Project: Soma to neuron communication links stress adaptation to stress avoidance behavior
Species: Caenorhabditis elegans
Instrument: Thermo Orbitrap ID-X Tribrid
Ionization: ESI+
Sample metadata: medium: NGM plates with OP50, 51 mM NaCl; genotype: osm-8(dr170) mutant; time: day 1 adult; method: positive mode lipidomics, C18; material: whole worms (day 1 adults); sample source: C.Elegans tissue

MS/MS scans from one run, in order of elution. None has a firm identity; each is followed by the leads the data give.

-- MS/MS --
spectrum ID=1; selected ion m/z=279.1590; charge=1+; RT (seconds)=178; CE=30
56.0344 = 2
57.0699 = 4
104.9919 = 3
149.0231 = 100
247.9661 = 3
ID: C16H23O4+; most likely C16H22O4 as [M+H]+. No structure assigned. Class: Benzene and substituted derivatives. Estimated probability 0.80.
Fragment ions: 149.0231 C8H5O3+
Ranked candidates for C16H22O4 [M+H]+: 0.30 Dibutyl phthalate, CCCCOC(=O)c1ccccc1C(=O)OCCCC | 0.13 Diisobutyl phthalate, CC(C)COC(=O)c1ccccc1C(=O)OCC(C)C | 0.57 none of these

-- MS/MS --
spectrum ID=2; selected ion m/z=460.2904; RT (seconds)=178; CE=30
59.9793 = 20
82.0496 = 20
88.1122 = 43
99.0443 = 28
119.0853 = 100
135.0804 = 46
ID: Ranked ion formulas (unconfirmed): C23H42NO8+ (76% of fragment height). If C23H42NO8+: assigned ions: 135.0804 C9H11O+, 119.0853 C9H11+, 99.0443 C5H7O2+. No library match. The spectrum may be mixed.

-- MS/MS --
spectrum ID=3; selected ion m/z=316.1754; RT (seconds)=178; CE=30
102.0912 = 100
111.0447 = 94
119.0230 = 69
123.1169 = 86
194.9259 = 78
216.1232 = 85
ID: Ion formula probably C15H26NO6+. Estimated probability 0.81. The spectrum may be mixed.
Fragment ions: 102.0912 C5H12NO+ | 111.0447 C6H7O2+ | 123.1169 C9H15+ | 216.1232 C10H18NO4+

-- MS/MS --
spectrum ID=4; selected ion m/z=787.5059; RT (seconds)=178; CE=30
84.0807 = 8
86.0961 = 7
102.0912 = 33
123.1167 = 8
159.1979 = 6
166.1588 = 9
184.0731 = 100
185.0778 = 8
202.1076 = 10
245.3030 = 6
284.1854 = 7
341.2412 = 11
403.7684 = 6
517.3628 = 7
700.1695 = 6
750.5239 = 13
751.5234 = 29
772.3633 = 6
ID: Fragments with one fitting formula: 166.1588 C11H20N+, 123.1167 C9H15+, 102.0912 C5H12NO+, 86.0961 C5H12N+, 84.0807 C5H10N+. No confident formula. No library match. The spectrum may be mixed.

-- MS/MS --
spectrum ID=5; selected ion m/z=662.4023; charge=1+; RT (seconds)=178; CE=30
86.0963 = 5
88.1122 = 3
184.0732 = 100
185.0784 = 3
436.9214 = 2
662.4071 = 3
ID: C33H61NO10P+; most likely C33H60NO10P as [M+H]+. No structure assigned. Estimated probability 0.90.
Fragment ions: 86.0963 C5H12N+ | 184.0732 C5H15NO4P+ | 662.4071 C33H61NO10P+ precursor

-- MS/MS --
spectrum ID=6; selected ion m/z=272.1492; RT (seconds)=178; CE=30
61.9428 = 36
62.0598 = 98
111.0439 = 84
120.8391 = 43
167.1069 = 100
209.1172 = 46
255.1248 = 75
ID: Ion formula probably C13H22NO5+. A better scan would help confirm this. Estimated probability 0.81. The spectrum may be mixed.
Fragment ions: 111.0439 C6H7O2+ | 167.1069 C10H15O2+ | 209.1172 C12H17O3+

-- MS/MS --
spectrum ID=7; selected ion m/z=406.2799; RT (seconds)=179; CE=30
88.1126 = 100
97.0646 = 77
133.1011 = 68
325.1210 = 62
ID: Ion formula probably C20H40NO7+. A better scan would help confirm this. Estimated probability 0.83. The spectrum may be mixed.
Fragment ions: 88.1126 C5H14N+ | 97.0646 C6H9O+ | 133.1011 C10H13+

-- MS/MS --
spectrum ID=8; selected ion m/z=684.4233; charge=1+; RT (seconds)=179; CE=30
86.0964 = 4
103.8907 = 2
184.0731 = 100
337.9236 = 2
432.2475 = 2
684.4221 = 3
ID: Ranked ion formulas (unconfirmed): C36H63NO9P+ (82% of fragment height). If right, neutral C36H62NO9P, [M+H]+. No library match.

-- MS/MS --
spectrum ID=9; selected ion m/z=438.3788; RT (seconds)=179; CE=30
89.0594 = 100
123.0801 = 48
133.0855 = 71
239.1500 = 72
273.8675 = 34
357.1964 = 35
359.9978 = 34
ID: C23H52NO6+; most likely C23H48O6 as [M+NH4]+. No structure assigned. Class: Organooxygen compounds. A better scan would help confirm this. Estimated probability 0.92. The spectrum may be mixed.
Fragment ions: 123.0801 C8H11O+
Ranked candidates for C23H48O6 [M+NH4]+: 0.30 2-[2-[2-[2-(2-tridecoxyethoxy)ethoxy]ethoxy]ethoxy]ethanol, CCCCCCCCCCCCCOCCOCCOCCOCCOCCO | 0.70 none of these

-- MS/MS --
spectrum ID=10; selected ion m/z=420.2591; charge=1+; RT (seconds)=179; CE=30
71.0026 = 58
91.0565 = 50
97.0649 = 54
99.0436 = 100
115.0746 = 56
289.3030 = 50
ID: Ion formula probably C20H38NO8+. A better scan would help confirm this. Estimated probability 0.83.
Fragment ions: 97.0649 C6H9O+ | 99.0436 C5H7O2+ | 115.0746 C6H11O2+

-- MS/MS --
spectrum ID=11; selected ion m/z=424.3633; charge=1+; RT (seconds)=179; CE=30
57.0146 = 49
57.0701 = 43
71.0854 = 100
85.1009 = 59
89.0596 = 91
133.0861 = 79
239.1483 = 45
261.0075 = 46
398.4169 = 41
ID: [M+NH4]+ of C22H46O6; a weak lead is Laureth-5, CCCCCCCCCCCCOCCOCCOCCOCCOCCO or something close to it. Class: Organooxygen compounds. Estimated probability 0.70. The spectrum may be mixed.
Fragment ions: 57.0701 C4H9+ | 71.0854 C5H11+ | 85.1009 C6H13+ | 239.1483 C10H23O6+
Ranked candidates for C22H46O6 [M+NH4]+: 0.70 Laureth-5, CCCCCCCCCCCCOCCOCCOCCOCCOCCO | 0.30 none of these

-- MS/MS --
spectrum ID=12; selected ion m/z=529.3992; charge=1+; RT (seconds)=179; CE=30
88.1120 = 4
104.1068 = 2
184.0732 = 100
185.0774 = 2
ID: Ranked ion formulas (unconfirmed): C32H53N2O4+ (71% of fragment height). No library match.

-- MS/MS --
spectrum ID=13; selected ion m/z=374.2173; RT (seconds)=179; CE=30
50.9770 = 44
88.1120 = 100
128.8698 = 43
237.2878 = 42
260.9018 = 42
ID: Ion formula probably C18H32NO7+. A better scan would help confirm this. Much of the strong signal is not assigned to this ion. The spectrum may be mixed.

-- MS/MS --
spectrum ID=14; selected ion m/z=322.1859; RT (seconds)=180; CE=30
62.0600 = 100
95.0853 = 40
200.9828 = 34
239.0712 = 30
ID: Ion formula probably C14H28NO7+. A better scan would help confirm this. Estimated probability 0.71. The spectrum may be mixed.
Fragment ions: 62.0600 C2H8NO+ | 95.0853 C7H11+
Ranked candidates for C14H24O7 [M+NH4]+: 0.11 OCC(COCC1CO1)(COCC1CO1)COCC1CO1 | 0.89 none of these

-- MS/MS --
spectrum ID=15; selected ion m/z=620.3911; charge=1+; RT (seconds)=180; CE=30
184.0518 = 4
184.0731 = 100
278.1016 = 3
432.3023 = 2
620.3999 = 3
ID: Ion formula probably C31H59NO9P+.
Fragment ions: 184.0731 C5H15NO4P+

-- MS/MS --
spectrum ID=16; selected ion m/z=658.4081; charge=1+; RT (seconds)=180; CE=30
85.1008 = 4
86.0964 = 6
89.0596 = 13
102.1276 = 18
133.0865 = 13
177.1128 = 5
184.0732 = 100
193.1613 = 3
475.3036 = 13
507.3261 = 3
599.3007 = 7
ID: Tentatively the lipid PS O-28:4 (C34H60NO9P, [M+H]+). Estimated probability 0.55. The spectrum may be mixed.
Fragment ions: 85.1008 C6H13+ | 86.0964 C5H12N+ | 102.1276 C6H16N+ | 184.0732 C5H15NO4P+
